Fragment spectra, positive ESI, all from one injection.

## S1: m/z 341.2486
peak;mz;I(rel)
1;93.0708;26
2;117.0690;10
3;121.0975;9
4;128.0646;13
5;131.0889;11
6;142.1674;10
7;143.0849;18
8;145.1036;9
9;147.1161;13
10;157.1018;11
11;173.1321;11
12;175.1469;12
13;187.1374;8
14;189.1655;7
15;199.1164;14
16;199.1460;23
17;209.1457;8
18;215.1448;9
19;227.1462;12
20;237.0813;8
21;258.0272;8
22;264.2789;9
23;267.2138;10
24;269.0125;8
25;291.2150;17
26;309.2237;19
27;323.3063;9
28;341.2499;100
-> Best ion formula, uncertain: C23H33O2+. RT 8.7 min.

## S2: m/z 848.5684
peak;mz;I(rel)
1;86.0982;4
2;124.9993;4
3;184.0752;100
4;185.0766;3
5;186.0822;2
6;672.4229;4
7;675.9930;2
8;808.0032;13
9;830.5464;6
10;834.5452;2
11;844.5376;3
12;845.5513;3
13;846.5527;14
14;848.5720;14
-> Ion C44H83NO12P+, likely [M+H]+ of C44H82NO12P; structure open. RT 8.7 min.

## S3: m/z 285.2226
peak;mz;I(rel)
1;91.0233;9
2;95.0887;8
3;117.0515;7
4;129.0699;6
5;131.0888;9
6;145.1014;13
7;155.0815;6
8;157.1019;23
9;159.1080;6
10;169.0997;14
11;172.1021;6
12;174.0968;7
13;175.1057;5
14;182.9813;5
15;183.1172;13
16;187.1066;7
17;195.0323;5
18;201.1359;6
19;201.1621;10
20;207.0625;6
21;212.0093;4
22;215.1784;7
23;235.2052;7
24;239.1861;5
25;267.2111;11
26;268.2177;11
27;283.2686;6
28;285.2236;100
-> Ion formula C20H29O+; adduct and structure open. RT 8.7 min.

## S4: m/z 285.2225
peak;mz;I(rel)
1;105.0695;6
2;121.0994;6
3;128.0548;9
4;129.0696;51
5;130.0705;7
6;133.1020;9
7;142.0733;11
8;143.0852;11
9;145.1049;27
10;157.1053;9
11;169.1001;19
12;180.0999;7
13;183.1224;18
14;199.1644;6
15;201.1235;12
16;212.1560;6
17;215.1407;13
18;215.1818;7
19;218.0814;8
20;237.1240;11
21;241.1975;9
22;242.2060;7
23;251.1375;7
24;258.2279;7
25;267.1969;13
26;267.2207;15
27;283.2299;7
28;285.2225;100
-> Best ion formula, uncertain: C20H29O+. RT 8.7 min.

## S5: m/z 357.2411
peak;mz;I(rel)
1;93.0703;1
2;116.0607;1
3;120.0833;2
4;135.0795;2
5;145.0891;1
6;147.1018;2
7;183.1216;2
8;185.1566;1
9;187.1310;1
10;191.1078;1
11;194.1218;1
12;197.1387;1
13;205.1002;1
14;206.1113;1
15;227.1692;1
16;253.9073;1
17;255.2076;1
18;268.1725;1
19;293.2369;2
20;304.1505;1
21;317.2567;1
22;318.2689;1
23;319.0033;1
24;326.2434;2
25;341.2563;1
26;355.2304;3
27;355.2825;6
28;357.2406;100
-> By mass alone: 93.0703 C7H9+. RT 8.8 min.

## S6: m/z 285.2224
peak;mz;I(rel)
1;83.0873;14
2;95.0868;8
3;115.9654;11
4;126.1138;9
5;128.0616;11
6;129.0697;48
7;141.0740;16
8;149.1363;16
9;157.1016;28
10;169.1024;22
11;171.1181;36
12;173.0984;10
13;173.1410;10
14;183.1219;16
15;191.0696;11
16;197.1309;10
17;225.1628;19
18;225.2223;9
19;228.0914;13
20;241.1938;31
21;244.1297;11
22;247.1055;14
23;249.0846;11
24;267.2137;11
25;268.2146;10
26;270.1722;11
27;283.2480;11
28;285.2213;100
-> Ion formula C20H29O+; adduct and structure open. RT 8.8 min.

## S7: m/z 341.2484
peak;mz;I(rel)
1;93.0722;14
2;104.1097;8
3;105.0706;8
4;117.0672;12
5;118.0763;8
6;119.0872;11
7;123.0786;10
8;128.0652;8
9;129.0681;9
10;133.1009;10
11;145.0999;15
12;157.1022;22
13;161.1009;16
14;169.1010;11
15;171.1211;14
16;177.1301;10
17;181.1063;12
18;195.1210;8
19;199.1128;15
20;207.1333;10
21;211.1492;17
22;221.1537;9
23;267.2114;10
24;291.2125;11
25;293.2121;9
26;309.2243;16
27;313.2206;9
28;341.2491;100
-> Best ion formula, uncertain: C23H33O2+. RT 8.8 min.

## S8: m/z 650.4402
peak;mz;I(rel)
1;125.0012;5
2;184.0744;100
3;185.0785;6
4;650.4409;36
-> Tentatively the lipid PC 25:1;O (C33H64NO9P, [M+H]+). RT 8.8 min.
Peak formulas, by exact mass: 125.0012: C2H6O4P+; 184.0744: C5H15NO4P+; 650.4409: precursor

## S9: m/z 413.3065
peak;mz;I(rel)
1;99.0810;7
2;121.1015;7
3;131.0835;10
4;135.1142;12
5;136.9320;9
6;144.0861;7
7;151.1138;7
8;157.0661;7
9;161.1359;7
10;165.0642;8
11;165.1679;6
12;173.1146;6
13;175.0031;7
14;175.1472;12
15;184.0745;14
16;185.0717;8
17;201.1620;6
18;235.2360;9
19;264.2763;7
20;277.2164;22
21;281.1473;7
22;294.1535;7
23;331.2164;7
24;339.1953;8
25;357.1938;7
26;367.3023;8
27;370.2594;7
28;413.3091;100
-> Neutral losses: CH2O2 to 367.3023. By mass alone: 121.1015 C9H13+. RT 8.8 min.

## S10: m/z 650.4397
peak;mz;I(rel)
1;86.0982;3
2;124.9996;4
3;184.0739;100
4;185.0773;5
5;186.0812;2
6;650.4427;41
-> Tentatively the lipid PC 25:1;O (C33H64NO9P, [M+H]+). RT 8.8 min.
Peak formulas, by exact mass: 124.9996: C2H6O4P+; 184.0739: C5H15NO4P+; 650.4427: precursor

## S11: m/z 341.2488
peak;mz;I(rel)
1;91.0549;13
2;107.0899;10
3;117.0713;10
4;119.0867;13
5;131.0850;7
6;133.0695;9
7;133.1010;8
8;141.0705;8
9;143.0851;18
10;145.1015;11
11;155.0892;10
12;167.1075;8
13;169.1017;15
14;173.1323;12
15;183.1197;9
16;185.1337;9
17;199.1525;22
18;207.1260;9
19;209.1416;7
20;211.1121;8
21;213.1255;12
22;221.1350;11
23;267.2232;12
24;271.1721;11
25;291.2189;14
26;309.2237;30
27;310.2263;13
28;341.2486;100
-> Best ion formula, uncertain: C23H33O2+. RT 8.8 min.
Possible structures for C23H32O2 [M+H]+ (probability): C#CC1(OC(C)=O)CCC2C3CCC4CC=CCC4(C)C3CCC21C (0.15); CC=C1CCC2C(=C1C)CC1C2CC=C2CC(OC(C)=O)CCC21C (0.05); other (0.80)
Peak formulas, by exact mass: 91.0549: C7H7+; 117.0713: C9H9+; 119.0867: C9H11+; 131.0850: C10H11+; 133.1010: C10H13+; 141.0705: C11H9+; 143.0851: C11H11+; 145.1015: C11H13+; 167.1075: C10H15O2+; 169.1017: C13H13+; 173.1323: C13H17+; 185.1337: C14H17+; 211.1121: C15H15O+; 271.1721: C18H23O2+; 309.2237: C22H29O+; 341.2486: precursor

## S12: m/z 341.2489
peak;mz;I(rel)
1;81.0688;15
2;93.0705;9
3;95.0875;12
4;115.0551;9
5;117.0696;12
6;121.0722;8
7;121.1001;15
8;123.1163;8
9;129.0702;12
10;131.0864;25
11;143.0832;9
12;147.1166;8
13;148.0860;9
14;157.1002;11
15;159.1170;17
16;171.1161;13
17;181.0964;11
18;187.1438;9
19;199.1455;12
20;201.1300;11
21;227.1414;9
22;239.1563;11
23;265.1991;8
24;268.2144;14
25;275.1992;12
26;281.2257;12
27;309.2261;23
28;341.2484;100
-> Best ion formula, uncertain: C23H33O2+. RT 8.8 min.

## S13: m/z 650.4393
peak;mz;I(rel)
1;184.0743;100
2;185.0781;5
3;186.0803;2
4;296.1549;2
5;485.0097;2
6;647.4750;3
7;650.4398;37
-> Tentatively the lipid PC 25:1;O (C33H64NO9P, [M+H]+). RT 8.8 min.
Peak formulas, by exact mass: 184.0743: C5H15NO4P+; 650.4398: precursor

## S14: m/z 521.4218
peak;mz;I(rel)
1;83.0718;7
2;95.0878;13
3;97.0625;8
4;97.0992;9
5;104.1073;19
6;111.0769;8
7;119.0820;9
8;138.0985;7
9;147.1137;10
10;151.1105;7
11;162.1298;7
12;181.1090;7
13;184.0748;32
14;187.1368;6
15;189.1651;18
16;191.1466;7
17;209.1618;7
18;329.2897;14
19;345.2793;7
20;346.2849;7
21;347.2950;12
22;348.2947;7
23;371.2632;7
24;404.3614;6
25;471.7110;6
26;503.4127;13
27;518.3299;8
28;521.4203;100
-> Neutral losses: H2O to 503.4127. By mass alone: 104.1073 C5H14NO+. RT 8.9 min.

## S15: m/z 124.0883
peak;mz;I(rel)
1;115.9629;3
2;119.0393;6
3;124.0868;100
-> Best ion formula, uncertain: C6H10N3+. A better scan would help confirm this. RT 8.9 min.

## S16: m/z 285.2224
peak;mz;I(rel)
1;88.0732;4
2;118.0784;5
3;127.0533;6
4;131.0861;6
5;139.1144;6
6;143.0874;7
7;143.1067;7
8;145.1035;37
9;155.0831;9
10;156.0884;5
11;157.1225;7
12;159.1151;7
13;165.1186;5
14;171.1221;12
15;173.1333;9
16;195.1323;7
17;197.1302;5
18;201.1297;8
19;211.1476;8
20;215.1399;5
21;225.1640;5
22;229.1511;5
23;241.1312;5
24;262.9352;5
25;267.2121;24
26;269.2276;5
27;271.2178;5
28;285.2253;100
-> Neutral losses: H2O to 267.2121. By mass alone: 173.1333 C13H17+, 131.0861 C10H11+. RT 8.9 min.

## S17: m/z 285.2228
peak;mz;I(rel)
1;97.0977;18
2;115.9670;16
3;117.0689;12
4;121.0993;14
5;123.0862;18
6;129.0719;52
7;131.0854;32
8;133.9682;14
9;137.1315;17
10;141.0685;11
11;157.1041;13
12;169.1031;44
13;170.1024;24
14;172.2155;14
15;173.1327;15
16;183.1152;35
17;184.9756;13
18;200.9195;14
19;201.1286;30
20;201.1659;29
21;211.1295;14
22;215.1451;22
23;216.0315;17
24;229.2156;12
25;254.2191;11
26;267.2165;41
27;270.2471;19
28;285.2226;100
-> Best ion formula, uncertain: C20H29O+. RT 8.9 min.

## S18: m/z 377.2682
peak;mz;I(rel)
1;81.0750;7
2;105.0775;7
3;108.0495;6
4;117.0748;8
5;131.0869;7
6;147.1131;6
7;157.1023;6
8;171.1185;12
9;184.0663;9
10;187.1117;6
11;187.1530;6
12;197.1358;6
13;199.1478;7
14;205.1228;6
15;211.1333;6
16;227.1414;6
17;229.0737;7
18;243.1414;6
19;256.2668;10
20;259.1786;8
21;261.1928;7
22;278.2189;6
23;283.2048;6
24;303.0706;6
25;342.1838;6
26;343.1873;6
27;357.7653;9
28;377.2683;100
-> Best ion formula, uncertain: C23H37O4+. RT 8.9 min.

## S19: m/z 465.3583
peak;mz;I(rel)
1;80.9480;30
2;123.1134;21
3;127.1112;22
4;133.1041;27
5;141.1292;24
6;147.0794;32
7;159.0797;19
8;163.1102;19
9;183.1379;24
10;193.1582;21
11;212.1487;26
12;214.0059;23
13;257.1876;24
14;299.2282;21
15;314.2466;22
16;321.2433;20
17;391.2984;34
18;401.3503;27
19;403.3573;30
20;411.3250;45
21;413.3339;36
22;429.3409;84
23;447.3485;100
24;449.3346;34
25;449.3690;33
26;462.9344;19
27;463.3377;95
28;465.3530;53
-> Neutral losses: H2O to 447.3485, 3 H2O to 411.3250. By mass alone: 141.1292 C9H17O+. RT 9.0 min.

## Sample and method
Organism or sample type: Homo sapiens
Instrument: maXis 4G
Preparation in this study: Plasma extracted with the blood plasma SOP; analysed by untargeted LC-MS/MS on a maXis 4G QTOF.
Clinical group: healthy
Material: blood plasma
Title: Nobel twin study blood plasma
Repository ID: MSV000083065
